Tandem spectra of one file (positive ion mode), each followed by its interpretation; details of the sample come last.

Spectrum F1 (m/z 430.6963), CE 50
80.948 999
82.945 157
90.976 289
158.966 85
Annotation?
Reads as inorganic or metal-containing ion. The spectrum may be mixed. Elutes at 503 s.

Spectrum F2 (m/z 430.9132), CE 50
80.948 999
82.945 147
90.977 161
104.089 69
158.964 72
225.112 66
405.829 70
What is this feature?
Reads as inorganic or metal-containing ion. The spectrum may be mixed. Elutes at 504 s.

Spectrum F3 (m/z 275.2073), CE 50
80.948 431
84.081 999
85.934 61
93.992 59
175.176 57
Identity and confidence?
Tentative composition C12H27N4O3+. The spectrum may be mixed. Elutes at 502 s.
Peak formulas, by exact mass: 84.081 C5H10N+; 93.992 C4NO2+

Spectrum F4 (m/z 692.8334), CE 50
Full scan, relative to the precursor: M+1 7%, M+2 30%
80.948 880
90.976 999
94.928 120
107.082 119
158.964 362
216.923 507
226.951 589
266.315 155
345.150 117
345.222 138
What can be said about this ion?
Reads as inorganic or metal-containing ion. Elutes at 500 s.

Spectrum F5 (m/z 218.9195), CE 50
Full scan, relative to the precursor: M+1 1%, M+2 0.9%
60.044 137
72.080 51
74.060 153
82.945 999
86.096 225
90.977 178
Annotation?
Unassigned. Elutes at 504 s.

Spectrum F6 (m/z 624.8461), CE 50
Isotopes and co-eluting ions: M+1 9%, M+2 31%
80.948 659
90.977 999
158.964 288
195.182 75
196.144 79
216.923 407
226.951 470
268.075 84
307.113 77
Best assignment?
Reads as inorganic or metal-containing ion. Elutes at 500 s.

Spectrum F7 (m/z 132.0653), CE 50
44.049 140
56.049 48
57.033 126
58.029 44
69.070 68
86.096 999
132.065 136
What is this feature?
Ion formula C5H10NO3+; adduct and structure open. Some main peaks are unassigned, so the spectrum may be mixed. The spectrum may be mixed. Elutes at 500 s.

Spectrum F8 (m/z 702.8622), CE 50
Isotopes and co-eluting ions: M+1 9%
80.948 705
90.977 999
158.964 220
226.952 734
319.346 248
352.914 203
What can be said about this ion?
Likely salt cluster ion: C10O10F15Na6+. Elutes at 500 s.

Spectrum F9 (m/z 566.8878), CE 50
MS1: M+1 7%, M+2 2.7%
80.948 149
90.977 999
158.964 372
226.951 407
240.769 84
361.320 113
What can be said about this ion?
Reads as inorganic or metal-containing ion. Elutes at 500 s.

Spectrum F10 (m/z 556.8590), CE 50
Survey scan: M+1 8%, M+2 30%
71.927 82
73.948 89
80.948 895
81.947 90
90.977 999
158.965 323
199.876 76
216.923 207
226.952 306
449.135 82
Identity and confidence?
Reads as inorganic or metal-containing ion. Elutes at 500 s.

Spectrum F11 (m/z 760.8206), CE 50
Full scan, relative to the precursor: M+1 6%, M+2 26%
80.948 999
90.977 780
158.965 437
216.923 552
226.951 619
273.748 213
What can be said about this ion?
Likely salt cluster ion: C10H10O20ClNa12+. Elutes at 501 s.

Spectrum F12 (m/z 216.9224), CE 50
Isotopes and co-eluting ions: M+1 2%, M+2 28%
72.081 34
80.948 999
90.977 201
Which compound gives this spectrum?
Likely salt cluster ion: C2O2ClF3Na3+. Elutes at 503 s.

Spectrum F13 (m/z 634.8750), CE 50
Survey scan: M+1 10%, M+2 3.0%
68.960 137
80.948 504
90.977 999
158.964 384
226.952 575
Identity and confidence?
Reads as inorganic or metal-containing ion. Elutes at 500 s.

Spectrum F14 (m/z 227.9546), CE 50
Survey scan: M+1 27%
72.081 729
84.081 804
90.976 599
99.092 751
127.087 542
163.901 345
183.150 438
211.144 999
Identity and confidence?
Reads as inorganic or metal-containing ion. This scan alone may not settle the call. Elutes at 501 s.

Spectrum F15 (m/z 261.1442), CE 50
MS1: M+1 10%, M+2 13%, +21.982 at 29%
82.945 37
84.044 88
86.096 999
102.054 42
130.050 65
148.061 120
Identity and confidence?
[M+H]+ of C11H20N2O5; probably Leu-Glu, CC(C)CC(N)C(=O)NC(CCC(=O)O)C(=O)O or a near isomer. Class: Carboxylic acids and derivatives. Elutes at 504 s.
Chance of each structure for C11H20N2O5 [M+H]+: 0.88 Leu-Glu, CC(C)CC(N)C(=O)NC(CCC(=O)O)C(=O)O; 0.12 not listed
Peak formulas, by exact mass: 84.044 C4H6NO+; 86.096 C5H12N+; 102.054 C4H8NO2+; 130.050 C5H8NO3+; 148.061 C5H10NO4+

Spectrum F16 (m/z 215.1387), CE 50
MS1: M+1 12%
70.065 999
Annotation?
[M+H]+ of C10H18N2O3; probably H-Pro-Val-OH, CC(C)C(NC(=O)C1CCCN1)C(=O)O or a near isomer. Class: Carboxylic acids and derivatives. Elutes at 502 s.
Chance of each structure for C10H18N2O3 [M+H]+: 0.77 H-Pro-Val-OH, CC(C)C(NC(=O)C1CCCN1)C(=O)O; 0.23 not listed
Peak formulas, by exact mass: 70.065 C4H8N+

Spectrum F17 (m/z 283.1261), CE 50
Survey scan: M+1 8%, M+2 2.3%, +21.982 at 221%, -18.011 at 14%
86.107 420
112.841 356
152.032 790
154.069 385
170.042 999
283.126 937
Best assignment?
Tentative composition C11H20N2NaO5+. Class: Carboxylic acids and derivatives. Elutes at 502 s.
Chance of each structure for C11H20N2O5 [M+Na]+: 0.15 gamma-Glutamylleucine, CC(C)CC(NC(=O)CCC(N)C(=O)O)C(=O)O; 0.04 gamma-Glu-Ile, CCC(C)C(NC(=O)CCC(N)C(=O)O)C(=O)O; 0.81 not listed
Peak formulas, by exact mass: 152.032 C5H7NNaO3+; 170.042 C5H9NNaO4+; 283.126 precursor

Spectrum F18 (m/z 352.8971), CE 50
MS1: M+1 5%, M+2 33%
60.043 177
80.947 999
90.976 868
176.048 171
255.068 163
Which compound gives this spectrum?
Reads as inorganic or metal-containing ion. Elutes at 504 s.

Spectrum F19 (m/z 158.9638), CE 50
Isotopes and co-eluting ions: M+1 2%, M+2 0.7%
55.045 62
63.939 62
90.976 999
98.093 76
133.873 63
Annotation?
Reads as inorganic or metal-containing ion. Elutes at 504 s.

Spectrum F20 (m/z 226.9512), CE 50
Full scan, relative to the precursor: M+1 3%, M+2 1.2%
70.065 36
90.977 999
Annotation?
Reads as inorganic or metal-containing ion. Elutes at 503 s.

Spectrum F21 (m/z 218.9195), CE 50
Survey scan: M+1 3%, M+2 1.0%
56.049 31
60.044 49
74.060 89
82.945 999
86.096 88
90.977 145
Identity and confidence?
No annotation. Elutes at 499 s.

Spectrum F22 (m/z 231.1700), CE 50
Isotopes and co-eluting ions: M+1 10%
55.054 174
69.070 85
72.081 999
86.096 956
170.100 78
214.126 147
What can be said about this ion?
[M+H]+ of C11H22N2O3; a weak lead is ValylIsoleucine, CCC(C)C(NC(=O)C(N)C(C)C)C(=O)O or something close to it. Class: Carboxylic acids and derivatives. Elutes at 501 s.
Peak formulas, by exact mass: 55.054 C4H7+; 69.070 C5H9+; 72.081 C4H10N+; 86.096 C5H12N+

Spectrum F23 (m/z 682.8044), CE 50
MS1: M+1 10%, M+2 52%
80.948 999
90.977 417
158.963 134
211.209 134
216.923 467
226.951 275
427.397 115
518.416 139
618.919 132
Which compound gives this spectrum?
Reads as inorganic or metal-containing ion. Elutes at 501 s.

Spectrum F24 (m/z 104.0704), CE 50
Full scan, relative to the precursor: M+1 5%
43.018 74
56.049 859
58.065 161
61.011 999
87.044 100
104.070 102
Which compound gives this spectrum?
Likely formula C4H9NO2 ([M+H]+, ion C4H10NO2+). Elutes at 503 s.
Chance of each structure for C4H9NO2 [M+H]+: 0.11 (3-aminooxetan-3-yl)methanol, NC1(CO)COC1; 0.89 not listed
Peak formulas, by exact mass: 43.018 C2H3O+ loss of C2H7NO; 56.049 C3H6N+ loss of CH4O2; 58.065 C3H8N+ loss of CH2O2; 87.044 C4H7O2+ loss of NH3; 104.070 precursor

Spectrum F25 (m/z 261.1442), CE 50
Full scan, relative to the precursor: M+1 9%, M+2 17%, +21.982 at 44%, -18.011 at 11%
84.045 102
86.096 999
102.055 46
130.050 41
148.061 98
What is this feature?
[M+H]+ of C11H20N2O5; probably Leu-Glu, CC(C)CC(N)C(=O)NC(CCC(=O)O)C(=O)O or a near isomer. Class: Carboxylic acids and derivatives. Elutes at 499 s.
Chance of each structure for C11H20N2O5 [M+H]+: 0.88 Leu-Glu, CC(C)CC(N)C(=O)NC(CCC(=O)O)C(=O)O; 0.12 not listed
Peak formulas, by exact mass: 84.045 C4H6NO+; 86.096 C5H12N+; 102.055 C4H8NO2+; 130.050 C5H8NO3+; 148.061 C5H10NO4+

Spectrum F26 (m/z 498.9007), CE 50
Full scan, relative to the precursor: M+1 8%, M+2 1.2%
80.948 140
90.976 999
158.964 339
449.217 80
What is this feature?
Reads as inorganic or metal-containing ion. This scan alone may not settle the call. Elutes at 500 s.

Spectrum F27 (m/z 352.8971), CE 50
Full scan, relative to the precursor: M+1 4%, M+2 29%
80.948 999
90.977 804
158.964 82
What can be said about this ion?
Reads as inorganic or metal-containing ion. Elutes at 499 s.

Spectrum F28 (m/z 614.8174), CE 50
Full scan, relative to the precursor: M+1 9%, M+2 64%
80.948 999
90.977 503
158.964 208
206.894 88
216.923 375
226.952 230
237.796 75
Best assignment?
Reads as inorganic or metal-containing ion. Elutes at 501 s.

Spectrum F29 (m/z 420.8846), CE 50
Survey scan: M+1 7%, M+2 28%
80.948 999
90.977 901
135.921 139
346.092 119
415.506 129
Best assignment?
Reads as inorganic or metal-containing ion. Elutes at 504 s.

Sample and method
Organism or sample type: Escherichia coli
Instrument: Thermo Orbitrap Exploris 240
Time: 0 h
Strain: clinical isolate
Material: culture supernatant
Dose: 4x MIC
Dataset: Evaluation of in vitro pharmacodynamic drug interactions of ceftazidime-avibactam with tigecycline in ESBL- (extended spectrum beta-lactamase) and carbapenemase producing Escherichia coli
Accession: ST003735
